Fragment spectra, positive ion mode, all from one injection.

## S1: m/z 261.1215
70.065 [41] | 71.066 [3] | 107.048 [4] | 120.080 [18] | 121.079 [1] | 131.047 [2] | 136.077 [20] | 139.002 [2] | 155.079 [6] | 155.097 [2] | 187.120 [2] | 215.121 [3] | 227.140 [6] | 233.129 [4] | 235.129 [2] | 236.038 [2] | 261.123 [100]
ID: [M+H]+ of C14H16N2O3; probably cyclo(tyrosyl-prolyl), O=C1NC(Cc2ccc(O)cc2)C(=O)N2CCCC12 or a near isomer. Class: Carboxylic acids and derivatives. (p = 0.87). It comes off at 1.0 min.
Ranked candidates for C14H16N2O3 [M+H]+: cyclo(tyrosyl-prolyl), O=C1NC(Cc2ccc(O)cc2)C(=O)N2CCCC12 87% | something else 13%
Fragment ions: 70.065 C4H8N+ | 107.048 C7H7O+ | 120.080 C8H10N+ | 131.047 C9H7O+ | 136.077 C8H10NO+ | 233.129 C13H17N2O2+ | 261.123 precursor

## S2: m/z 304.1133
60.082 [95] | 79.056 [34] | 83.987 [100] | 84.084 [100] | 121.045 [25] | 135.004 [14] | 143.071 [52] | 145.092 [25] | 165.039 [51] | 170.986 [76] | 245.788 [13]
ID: Ion formula probably C14H19NNaO5+. This scan alone may not settle the call. Much of the strong signal is not assigned to this ion. It comes off at 1.0 min.

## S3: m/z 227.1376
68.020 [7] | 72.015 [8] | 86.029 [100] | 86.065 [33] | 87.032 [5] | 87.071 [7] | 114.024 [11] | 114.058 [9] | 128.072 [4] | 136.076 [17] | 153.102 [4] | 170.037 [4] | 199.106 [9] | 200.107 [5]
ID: Ion formula probably C11H19N2O3+. This scan alone may not settle the call. Much of the strong signal is not assigned to this ion. It comes off at 1.0 min.

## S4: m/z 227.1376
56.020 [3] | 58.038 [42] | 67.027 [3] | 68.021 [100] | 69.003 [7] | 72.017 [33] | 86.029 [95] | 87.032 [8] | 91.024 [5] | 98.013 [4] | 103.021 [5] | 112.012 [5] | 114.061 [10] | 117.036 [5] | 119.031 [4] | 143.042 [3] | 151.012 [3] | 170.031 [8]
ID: Ion formula probably C11H19N2O3+. This scan alone may not settle the call. Much of the strong signal is not assigned to this ion. It comes off at 1.0 min.

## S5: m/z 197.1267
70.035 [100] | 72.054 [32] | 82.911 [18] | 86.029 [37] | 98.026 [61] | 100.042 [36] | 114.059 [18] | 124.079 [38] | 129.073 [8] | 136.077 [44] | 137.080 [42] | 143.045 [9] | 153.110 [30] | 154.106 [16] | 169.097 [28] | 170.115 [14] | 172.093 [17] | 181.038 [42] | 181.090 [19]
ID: Ion formula C10H17N2O2+; adduct and structure open. This scan alone may not settle the call. It comes off at 1.0 min.

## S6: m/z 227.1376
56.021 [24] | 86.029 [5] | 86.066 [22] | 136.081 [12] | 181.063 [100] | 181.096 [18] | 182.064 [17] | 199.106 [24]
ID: Ion formula probably C11H19N2O3+. This scan alone may not settle the call. It comes off at 1.1 min.

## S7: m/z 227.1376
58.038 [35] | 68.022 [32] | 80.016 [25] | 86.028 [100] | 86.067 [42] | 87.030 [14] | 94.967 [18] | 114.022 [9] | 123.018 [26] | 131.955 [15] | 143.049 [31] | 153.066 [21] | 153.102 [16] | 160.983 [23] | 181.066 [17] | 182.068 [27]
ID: Ion formula probably C11H19N2O3+. This scan alone may not settle the call. Much of the strong signal is not assigned to this ion. It comes off at 1.1 min.

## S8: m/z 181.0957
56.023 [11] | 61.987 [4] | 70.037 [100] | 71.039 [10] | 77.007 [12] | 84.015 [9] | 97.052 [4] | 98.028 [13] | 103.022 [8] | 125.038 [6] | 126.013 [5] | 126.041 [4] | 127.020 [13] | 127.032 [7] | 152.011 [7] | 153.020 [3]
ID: Ion formula C9H13N2O2+; adduct and structure open. This scan alone may not settle the call. Much of the strong signal is not assigned to this ion. It comes off at 1.1 min.

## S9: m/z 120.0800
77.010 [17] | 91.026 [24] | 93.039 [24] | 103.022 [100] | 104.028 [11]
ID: Ion formula probably C8H10N+. It comes off at 1.1 min.

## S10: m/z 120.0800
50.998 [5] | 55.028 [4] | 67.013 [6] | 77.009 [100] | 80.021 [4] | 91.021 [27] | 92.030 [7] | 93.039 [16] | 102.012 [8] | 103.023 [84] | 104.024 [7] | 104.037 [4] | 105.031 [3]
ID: Ion formula probably C8H10N+. Much of the strong signal is not assigned to this ion. It comes off at 1.1 min.

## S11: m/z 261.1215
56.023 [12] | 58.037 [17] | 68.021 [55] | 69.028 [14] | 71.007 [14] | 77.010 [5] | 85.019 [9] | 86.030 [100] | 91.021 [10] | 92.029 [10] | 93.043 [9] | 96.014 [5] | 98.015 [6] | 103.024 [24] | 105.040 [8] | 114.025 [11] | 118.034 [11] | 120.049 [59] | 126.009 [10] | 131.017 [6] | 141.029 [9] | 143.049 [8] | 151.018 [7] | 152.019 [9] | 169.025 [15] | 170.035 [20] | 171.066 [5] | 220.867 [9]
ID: Ion formula C14H17N2O3+; adduct and structure open. This scan alone may not settle the call. Much of the strong signal is not assigned to this ion. It comes off at 1.1 min.

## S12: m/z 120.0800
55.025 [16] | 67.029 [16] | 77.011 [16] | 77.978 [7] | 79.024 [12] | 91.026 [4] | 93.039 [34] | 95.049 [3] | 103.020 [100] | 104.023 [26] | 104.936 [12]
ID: Ion formula probably C8H10N+. This scan alone may not settle the call. It comes off at 1.1 min.

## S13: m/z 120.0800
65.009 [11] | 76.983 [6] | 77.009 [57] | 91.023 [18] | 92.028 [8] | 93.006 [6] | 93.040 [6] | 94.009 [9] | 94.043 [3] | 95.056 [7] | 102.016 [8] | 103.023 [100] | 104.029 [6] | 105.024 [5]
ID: Ion formula probably C8H10N+. Much of the strong signal is not assigned to this ion. It comes off at 1.1 min.

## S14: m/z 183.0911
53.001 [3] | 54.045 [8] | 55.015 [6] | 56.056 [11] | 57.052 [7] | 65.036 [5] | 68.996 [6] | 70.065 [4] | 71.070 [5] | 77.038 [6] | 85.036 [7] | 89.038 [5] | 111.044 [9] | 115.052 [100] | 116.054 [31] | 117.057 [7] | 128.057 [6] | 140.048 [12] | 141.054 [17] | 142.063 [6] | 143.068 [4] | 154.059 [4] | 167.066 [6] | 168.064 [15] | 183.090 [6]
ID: Ion formula C12H11N2+; adduct and structure open. This scan alone may not settle the call. Much of the strong signal is not assigned to this ion. It comes off at 1.1 min.

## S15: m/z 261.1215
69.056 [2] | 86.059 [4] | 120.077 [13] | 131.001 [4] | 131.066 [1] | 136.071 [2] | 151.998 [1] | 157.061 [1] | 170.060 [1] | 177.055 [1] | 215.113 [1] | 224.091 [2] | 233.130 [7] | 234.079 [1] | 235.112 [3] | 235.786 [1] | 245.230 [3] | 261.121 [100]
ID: Ion formula probably C14H17N2O3+. It comes off at 1.2 min.

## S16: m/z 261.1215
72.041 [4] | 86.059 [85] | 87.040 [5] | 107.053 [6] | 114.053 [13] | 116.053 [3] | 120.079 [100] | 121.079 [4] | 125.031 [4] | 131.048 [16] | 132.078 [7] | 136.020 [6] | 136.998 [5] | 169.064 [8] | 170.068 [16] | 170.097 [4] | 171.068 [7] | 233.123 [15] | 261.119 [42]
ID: Likely cyclo(Phe-4-Hyp), O=C1C(Cc2ccccc2)N=C(O)C2CC(O)CN12 (C14H16N2O3, [M+H]+). Class: Carboxylic acids and derivatives. (p = 0.70). It comes off at 1.2 min.
Ranked candidates for C14H16N2O3 [M+H]+: cyclo(Phe-4-Hyp), O=C1C(Cc2ccccc2)N=C(O)C2CC(O)CN12 70% | cyclo(-L-Phe-D-6-Hyp), O=C1C(Cc2ccccc2)N=C(O)C2(O)CCCN12 10% | something else 20%
Fragment ions: 86.059 C4H8NO+ | 114.053 C5H8NO2+ | 131.048 C9H7O+ | 169.064 C12H9O+

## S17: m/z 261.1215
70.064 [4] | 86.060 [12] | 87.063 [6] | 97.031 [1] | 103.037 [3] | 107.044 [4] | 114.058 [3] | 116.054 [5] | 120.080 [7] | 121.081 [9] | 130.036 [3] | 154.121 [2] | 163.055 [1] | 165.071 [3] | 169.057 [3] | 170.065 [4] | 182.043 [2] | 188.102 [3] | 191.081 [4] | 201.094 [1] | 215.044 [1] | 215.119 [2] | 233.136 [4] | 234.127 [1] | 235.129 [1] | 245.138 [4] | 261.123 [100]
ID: Likely formula C14H16N2O3 ([M+H]+, ion C14H17N2O3+). It comes off at 1.2 min.

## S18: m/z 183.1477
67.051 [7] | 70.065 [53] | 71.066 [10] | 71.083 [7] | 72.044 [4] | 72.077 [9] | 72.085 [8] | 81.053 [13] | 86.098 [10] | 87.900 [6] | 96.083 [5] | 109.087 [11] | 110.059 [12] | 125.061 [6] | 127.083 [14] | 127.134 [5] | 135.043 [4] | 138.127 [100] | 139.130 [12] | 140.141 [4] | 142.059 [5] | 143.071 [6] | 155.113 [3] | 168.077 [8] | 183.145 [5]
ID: Ion formula C10H19N2O+; adduct and structure open. Class: Carboxylic acids and derivatives. This scan alone may not settle the call. (p = 0.92). It comes off at 1.2 min.
Fragment ions: 70.065 C4H8N+ | 72.044 C3H6NO+ | 86.098 C5H12N+ | 110.059 C6H8NO+ | 138.127 C9H16N+

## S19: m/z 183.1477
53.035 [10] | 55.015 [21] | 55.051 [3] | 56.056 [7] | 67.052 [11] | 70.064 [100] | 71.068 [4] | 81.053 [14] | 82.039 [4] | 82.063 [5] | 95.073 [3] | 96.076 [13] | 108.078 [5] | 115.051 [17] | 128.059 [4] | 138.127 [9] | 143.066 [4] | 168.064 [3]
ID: Likely formula C10H18N2O ([M+H]+, ion C10H19N2O+). This scan alone may not settle the call. (p = 0.77). It comes off at 1.2 min.
Fragment ions: 70.064 C4H8N+ | 82.063 C5H8N+ | 138.127 C9H16N+

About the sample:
Source: Antarctic bacteria
Instrument: Agilent QTOF
Preparation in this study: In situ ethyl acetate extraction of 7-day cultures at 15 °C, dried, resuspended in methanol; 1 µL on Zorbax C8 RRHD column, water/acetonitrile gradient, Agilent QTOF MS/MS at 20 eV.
Medium: CGA
Treatment: untreated control
Dataset: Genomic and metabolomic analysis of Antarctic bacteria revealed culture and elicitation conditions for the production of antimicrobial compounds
